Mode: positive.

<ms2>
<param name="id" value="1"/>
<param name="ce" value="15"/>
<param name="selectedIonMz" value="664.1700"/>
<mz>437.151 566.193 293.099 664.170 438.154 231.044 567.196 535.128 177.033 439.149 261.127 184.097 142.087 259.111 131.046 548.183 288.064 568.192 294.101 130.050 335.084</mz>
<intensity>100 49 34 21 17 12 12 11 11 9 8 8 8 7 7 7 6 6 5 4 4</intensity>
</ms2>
No confident match or formula. Elutes at 12.0 min.

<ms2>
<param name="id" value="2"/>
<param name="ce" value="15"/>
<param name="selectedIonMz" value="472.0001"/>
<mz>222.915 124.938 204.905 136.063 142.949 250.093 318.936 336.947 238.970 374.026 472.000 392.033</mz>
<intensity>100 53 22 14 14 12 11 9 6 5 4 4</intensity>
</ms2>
Reads as inorganic or metal-containing ion. Elutes at 11.8 min.

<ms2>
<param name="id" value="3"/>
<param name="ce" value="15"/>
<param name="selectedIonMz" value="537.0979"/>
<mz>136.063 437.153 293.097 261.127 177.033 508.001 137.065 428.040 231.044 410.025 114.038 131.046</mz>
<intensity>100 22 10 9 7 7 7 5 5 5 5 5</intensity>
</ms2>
Unknown. Elutes at 12.4 min.

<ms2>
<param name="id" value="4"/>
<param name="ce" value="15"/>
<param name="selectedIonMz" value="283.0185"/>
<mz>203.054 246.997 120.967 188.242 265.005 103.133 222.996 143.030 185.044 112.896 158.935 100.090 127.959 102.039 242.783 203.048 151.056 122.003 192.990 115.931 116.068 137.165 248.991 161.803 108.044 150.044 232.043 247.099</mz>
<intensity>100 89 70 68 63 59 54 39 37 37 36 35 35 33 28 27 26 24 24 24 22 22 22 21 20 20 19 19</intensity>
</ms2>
Tentative composition C6H13NaO9P+. Some main peaks are unassigned, so the spectrum may be mixed. Elutes at 12.4 min.

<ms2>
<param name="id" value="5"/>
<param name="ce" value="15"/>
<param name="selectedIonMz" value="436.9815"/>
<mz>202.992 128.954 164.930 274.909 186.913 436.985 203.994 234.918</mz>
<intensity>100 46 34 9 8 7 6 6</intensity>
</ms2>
Reads as inorganic or metal-containing ion. Elutes at 11.7 min.

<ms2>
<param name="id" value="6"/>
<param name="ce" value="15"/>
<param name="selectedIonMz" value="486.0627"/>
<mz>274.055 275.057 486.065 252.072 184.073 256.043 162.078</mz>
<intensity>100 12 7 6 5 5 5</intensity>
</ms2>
Likely N(6)-(1,2-dicarboxyethyl)-AMP, O=C(O)CC(Nc1ncnc2c1ncn2C1OC(COP(=O)(O)O)C(O)C1O)C(=O)O (C14H18N5O11P, [M+Na]+). Class: Purine nucleotides. Elutes at 12.3 min.
Candidates for C14H18N5O11P [M+Na]+, with the chance of each: 0.78 N(6)-(1,2-dicarboxyethyl)-AMP, O=C(O)CC(Nc1ncnc2c1ncn2C1OC(COP(=O)(O)O)C(O)C1O)C(=O)O; 0.22 none of these

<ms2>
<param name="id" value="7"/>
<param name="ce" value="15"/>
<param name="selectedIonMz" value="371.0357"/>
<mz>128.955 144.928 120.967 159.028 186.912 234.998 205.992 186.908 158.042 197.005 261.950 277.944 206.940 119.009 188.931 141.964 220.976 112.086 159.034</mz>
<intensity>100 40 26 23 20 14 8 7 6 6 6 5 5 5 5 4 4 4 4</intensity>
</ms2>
Tentative composition C10H13N4NaO8P+. Some main peaks are unassigned, so the spectrum may be mixed. Elutes at 11.7 min.

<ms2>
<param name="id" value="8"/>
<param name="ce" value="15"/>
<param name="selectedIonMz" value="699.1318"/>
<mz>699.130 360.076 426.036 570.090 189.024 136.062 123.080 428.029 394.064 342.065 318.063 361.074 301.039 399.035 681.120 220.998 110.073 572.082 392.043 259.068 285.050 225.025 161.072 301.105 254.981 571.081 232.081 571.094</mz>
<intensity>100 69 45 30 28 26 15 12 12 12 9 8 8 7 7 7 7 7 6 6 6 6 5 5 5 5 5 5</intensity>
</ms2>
Small ions: 136.062 C5H6N5+. Commonly read as 136.062 (protonated adenine), though other structures fit. Elutes at 11.9 min.

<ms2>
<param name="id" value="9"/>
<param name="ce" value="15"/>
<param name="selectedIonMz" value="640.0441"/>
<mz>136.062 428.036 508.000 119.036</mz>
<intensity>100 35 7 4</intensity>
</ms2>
Tentatively Nc1ncnc2c1ncn2C1OC(COP(=O)(O)OP(=O)(O)OCC(O)C(O)C(O)C=O)C(O)C1OP(=O)(O)O or a related isomer (C15H24N5O17P3, [M+H]+). Class: Purine nucleotides. Elutes at 12.2 min.
Peak formulas, by exact mass: 119.036 C5H3N4+; 136.062 C5H6N5+
Candidates for C15H24N5O17P3 [M+H]+, with the chance of each: 0.13 Nc1ncnc2c1ncn2C1OC(COP(=O)(O)OP(=O)(O)OCC(O)C(O)C(O)C=O)C(O)C1OP(=O)(O)O; 0.05 Nc1ncnc2c1ncn2C1OC(COP(=O)(O)OP(=O)(O)OCC2OC(O)C(O)C2O)C(O)C1OP(=O)(O)O; 0.03 ADP-ribose 2'-phosphate, Nc1ncnc2c1ncn2C1OC(COP(=O)(O)OP(=O)(O)OC2OC(CO)C(O)C2O)C(O)C1OP(=O)(O)O; 0.79 none of these

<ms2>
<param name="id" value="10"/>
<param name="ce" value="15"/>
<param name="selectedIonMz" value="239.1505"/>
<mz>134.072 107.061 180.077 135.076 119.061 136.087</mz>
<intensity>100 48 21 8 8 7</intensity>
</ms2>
Candidate ion formulas, none certain: C11H19N4O2+ (score 0.28, explains 77%). Precursor loses C3H9N to 180.077. Small ions: 136.087 C7H10N3+, 119.061 C7H7N2+, 107.061 C6H7N2+. Elutes at 12.3 min.

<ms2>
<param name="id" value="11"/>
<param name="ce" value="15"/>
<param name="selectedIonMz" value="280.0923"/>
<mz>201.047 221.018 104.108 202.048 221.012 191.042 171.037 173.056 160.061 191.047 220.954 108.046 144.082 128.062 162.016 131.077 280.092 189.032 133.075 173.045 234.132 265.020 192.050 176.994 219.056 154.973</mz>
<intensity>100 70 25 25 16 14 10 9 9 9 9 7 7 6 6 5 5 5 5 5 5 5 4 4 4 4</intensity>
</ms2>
Tentative composition C8H20NNaO6P+. A better scan would help confirm this. Elutes at 11.7 min.

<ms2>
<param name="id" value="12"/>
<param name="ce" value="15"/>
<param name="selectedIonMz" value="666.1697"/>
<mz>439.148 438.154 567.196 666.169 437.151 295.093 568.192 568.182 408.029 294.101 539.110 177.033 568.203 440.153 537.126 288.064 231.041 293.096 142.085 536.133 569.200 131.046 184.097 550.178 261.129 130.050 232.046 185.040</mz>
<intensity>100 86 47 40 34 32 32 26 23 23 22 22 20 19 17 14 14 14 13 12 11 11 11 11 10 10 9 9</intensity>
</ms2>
Small ions: 130.050 C5H8NO3+. Elutes at 12.1 min.

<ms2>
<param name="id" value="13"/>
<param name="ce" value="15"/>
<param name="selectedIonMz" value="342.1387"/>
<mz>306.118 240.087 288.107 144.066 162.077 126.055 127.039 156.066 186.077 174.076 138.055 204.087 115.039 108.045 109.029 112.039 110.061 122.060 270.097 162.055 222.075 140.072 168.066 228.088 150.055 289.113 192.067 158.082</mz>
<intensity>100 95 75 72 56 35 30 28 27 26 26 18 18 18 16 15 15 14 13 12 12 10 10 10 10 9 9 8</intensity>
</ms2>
Ion C12H24NO10+, likely [M+H]+ of C12H23NO10; structure open. Elutes at 12.0 min.
Peak formulas, by exact mass: 108.045 C6H6NO+; 109.029 C6H5O2+; 110.061 C6H8NO+; 112.039 C5H6NO2+; 115.039 C5H7O3+; 122.060 C7H8NO+; 126.055 C6H8NO2+; 127.039 C6H7O3+; 138.055 C7H8NO2+; 144.066 C6H10NO3+; 150.055 C8H8NO2+; 156.066 C7H10NO3+; 158.082 C7H12NO3+; 162.055 C9H8NO2+; 162.077 C6H12NO4+; 168.066 C8H10NO3+; 174.076 C7H12NO4+; 186.077 C8H12NO4+; 192.067 C10H10NO3+; 204.087 C8H14NO5+; 228.088 C10H14NO5+; 240.087 C11H14NO5+
Candidates for C12H23NO10 [M+H]+, with the chance of each: 0.10 O=C(CNC1C(O)OC(CO)C(O)C1O)C(O)C(O)C(O)CO; 0.06 O=CC(NCC(=O)C(O)C(O)C(O)CO)C(O)C(O)C(O)CO (in silico); 0.84 none of these

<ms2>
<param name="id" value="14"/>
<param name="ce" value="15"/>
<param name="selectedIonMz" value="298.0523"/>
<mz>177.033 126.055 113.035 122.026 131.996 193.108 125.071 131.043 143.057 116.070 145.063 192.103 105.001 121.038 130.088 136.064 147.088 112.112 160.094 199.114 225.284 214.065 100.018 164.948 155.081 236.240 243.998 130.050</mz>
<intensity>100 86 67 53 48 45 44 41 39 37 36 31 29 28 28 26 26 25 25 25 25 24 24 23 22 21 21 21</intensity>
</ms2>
Tentative composition C8H16N3O5S2+. The call may need more than this one scan. Elutes at 12.2 min.

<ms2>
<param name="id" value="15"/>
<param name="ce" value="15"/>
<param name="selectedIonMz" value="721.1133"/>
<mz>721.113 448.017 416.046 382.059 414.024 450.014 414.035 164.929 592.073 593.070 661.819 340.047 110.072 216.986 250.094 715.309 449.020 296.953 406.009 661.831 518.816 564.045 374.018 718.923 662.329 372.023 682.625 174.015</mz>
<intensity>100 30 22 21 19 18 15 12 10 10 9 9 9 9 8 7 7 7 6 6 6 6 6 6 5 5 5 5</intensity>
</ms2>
Precursor loses C5H7NO3 to 592.073. Small ions: 110.072 C5H8N3+. Commonly read as 110.072 (histidine immonium), though other structures fit. Elutes at 11.9 min.

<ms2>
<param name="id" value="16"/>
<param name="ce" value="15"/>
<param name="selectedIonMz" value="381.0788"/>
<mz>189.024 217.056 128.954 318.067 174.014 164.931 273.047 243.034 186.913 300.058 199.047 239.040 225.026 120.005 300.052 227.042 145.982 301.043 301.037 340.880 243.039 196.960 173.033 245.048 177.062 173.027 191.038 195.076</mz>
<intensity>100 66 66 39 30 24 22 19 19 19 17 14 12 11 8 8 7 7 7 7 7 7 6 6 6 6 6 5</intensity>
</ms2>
Reads as inorganic or metal-containing ion. A better scan would help confirm this. Elutes at 11.7 min.

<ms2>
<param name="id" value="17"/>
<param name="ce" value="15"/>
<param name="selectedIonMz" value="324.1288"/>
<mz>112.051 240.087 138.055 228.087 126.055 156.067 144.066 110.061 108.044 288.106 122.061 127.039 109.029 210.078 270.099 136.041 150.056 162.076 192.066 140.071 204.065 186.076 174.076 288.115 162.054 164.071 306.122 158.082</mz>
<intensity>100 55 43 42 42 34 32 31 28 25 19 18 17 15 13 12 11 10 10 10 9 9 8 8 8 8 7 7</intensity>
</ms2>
The ion is C12H22NO9+. Elutes at 12.0 min.
Peak formulas, by exact mass: 108.044 C6H6NO+; 109.029 C6H5O2+; 110.061 C6H8NO+; 122.061 C7H8NO+; 126.055 C6H8NO2+; 127.039 C6H7O3+; 136.041 C7H6NO2+; 138.055 C7H8NO2+; 140.071 C7H10NO2+; 144.066 C6H10NO3+; 150.056 C8H8NO2+; 156.067 C7H10NO3+; 158.082 C7H12NO3+; 162.076 C6H12NO4+; 164.071 C9H10NO2+; 174.076 C7H12NO4+; 186.076 C8H12NO4+; 192.066 C10H10NO3+; 228.087 C10H14NO5+ loss of C2H8O4; 240.087 C11H14NO5+ loss of CH8O4; 270.099 C12H16NO6+ loss of 3 H2O

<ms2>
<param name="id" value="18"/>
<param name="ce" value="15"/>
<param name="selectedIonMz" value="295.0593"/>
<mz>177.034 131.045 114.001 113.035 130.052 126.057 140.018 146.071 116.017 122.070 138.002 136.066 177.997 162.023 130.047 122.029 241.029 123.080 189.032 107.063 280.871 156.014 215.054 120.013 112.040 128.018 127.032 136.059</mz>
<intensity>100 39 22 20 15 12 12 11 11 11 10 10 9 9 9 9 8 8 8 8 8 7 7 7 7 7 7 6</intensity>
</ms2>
Small ions: 113.035 C4H5N2O2+, 112.040 C5H6NO2+. Elutes at 12.1 min.

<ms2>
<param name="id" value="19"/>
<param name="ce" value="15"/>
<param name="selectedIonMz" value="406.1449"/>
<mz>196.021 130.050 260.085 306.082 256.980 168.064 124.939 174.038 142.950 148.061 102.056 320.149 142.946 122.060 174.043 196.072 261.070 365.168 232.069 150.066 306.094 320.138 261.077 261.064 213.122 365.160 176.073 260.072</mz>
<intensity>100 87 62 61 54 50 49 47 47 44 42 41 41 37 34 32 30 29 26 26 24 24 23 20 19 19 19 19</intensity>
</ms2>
Tentative composition C15H24N3O10+. Elutes at 12.2 min.
Peak formulas, by exact mass: 102.056 C4H8NO2+; 122.060 C7H8NO+; 130.050 C5H8NO3+; 148.061 C5H10NO4+; 150.066 C7H8N3O+; 174.043 C9H6N2O2+•; 196.021 C3H6N3O7+; 196.072 C8H10N3O3+; 261.064 C13H11NO5+•; 261.077 C14H13O5+; 306.082 C11H16NO9+; 306.094 C10H16N3O8+

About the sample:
Acquired on: Waters SYNAPT G2-S
